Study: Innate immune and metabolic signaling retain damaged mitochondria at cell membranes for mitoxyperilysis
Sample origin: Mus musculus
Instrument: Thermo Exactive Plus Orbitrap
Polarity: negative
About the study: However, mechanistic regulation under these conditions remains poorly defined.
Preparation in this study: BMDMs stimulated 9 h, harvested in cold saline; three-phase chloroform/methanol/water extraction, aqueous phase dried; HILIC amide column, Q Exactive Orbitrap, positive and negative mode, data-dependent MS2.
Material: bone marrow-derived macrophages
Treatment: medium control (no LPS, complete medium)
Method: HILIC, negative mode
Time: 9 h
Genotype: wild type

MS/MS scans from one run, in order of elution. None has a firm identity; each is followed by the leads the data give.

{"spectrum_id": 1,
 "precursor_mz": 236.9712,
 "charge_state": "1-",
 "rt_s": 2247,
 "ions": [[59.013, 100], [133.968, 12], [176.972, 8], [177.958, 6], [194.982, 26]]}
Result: Fragments with one fitting formula: 59.013 C2H3O2-. Ranked ion formulas (unconfirmed): C6H5O8S-, score 0.76. If right, neutral C6H6O8S, [M-H]-.

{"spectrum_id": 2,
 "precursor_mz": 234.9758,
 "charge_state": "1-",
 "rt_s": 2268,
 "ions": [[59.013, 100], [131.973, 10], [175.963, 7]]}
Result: Fragments with one fitting formula: 59.013 C2H3O2-. Ranked ion formulas (unconfirmed): C6H4ClN2O6-, score 0.19.

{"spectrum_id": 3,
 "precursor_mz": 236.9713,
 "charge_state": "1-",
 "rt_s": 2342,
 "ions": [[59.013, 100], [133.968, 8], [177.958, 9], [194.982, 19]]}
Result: Fragments with one fitting formula: 59.013 C2H3O2-. Ranked ion formulas (unconfirmed): C6H5O8S-, score 0.54. If right, neutral C6H6O8S, [M-H]-.

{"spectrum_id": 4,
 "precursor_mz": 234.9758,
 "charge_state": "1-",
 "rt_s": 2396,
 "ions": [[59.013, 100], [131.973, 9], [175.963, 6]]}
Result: Fragments with one fitting formula: 59.013 C2H3O2-. Ranked ion formulas (unconfirmed): C6H4ClN2O6-, score 0.27.

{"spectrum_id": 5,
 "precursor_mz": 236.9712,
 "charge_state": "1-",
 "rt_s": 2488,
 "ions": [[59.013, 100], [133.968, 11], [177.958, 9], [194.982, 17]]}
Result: Fragments with one fitting formula: 59.013 C2H3O2-. Ranked ion formulas (unconfirmed): C6H5O8S-, score 0.67. If right, neutral C6H6O8S, [M-H]-.

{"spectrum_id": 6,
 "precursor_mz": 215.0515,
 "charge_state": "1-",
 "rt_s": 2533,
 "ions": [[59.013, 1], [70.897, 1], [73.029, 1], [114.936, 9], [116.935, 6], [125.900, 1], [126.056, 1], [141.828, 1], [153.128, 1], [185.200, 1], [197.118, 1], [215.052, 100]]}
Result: Reads as inorganic or metal-containing ion. Estimated probability 0.80.

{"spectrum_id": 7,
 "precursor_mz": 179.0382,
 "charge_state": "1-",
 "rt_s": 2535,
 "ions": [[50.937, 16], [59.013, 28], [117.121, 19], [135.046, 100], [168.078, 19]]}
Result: Fragments with one fitting formula: 59.013 C2H3O2-.

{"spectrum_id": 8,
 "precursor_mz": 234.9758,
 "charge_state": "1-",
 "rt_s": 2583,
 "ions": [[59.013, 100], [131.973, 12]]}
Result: Fragments with one fitting formula: 59.013 C2H3O2-. Ranked ion formulas (unconfirmed): C6H4ClN2O6-, score 0.23.

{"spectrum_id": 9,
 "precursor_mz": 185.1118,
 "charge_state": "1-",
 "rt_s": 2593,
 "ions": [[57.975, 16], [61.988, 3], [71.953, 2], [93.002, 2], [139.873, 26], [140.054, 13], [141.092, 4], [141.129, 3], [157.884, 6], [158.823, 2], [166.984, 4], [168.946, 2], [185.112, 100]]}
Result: The ion is C9H17N2S-.

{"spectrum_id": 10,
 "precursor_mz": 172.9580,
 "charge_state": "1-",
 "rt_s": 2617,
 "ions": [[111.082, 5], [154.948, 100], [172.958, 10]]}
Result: Reads as inorganic or metal-containing ion. Estimated probability 0.80.

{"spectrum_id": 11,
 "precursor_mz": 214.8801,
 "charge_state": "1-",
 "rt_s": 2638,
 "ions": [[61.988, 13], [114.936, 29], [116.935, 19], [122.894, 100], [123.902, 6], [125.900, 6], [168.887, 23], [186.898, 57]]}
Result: Reads as inorganic or metal-containing ion. Estimated probability 0.80. The spectrum may be mixed.

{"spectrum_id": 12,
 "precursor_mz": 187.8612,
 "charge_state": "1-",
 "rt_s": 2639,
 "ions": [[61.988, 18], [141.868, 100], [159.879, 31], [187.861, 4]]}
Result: Reads as inorganic or metal-containing ion. Estimated probability 0.80.

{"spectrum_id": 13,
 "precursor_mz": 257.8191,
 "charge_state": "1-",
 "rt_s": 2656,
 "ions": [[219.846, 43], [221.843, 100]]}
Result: Reads as inorganic or metal-containing ion. Estimated probability 0.65.

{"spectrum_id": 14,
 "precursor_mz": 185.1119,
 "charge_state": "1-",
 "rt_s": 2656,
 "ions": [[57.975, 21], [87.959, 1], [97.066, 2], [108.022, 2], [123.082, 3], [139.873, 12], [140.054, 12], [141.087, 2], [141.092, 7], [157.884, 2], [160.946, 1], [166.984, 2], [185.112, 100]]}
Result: C9H17N2S-; most likely C9H18N2S as [M-H]-. No structure assigned. Estimated probability 0.83.
Annotated peaks: 57.975 = CNS-; 140.054 = C7H10NS- (loss of C2H7N); 185.112 = C9H17N2S- precursor
Chance of each structure for C9H18N2S [M-H]-: 3-cyclohexyl-1,1-dimethylthiourea, CN(C)C(=S)NC1CCCCC1 57%; something else 43%

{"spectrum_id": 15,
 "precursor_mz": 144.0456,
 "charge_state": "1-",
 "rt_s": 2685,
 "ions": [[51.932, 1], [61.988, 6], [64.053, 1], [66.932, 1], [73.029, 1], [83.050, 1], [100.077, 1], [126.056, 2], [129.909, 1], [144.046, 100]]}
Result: Ion formula probably C9H6NO-.

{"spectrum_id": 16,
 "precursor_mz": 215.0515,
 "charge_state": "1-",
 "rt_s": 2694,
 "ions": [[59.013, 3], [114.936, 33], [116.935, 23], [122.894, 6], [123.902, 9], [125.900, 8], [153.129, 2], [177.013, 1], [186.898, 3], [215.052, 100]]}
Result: Reads as inorganic or metal-containing ion. Estimated probability 0.80. The spectrum may be mixed.

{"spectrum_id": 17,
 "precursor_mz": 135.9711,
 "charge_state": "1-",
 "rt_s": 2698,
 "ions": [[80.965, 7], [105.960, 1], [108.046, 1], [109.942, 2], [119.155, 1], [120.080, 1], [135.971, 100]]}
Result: Ion formula probably C2H2NO4S-. The call may need more than this one scan. Estimated probability 0.56.
Annotated peaks: 80.965 = HO3S- (loss of C2HNO); 105.960 = CNO3S- (loss of CH2O); 135.971 = C2H2NO4S- precursor
